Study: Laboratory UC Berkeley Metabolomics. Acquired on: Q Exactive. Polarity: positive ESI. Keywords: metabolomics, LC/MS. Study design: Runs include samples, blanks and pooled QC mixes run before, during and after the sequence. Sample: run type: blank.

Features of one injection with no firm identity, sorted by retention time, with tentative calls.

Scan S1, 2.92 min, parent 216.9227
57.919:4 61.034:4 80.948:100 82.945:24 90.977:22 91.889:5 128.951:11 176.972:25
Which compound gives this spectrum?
Likely salt cluster ion: C2O2ClF3Na3+. Estimated probability 0.97.

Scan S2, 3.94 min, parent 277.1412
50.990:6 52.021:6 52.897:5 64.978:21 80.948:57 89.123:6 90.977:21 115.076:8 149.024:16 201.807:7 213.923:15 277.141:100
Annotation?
The ion is C14H22NaO4+. This ion alone may not settle the call.

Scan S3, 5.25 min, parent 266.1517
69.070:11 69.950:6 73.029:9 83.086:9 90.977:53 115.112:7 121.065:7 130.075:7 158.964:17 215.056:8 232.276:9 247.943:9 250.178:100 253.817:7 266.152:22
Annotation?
The ion is C13H25KNO2+. This ion alone may not settle the call. Some main peaks are unassigned, so the spectrum may be mixed.
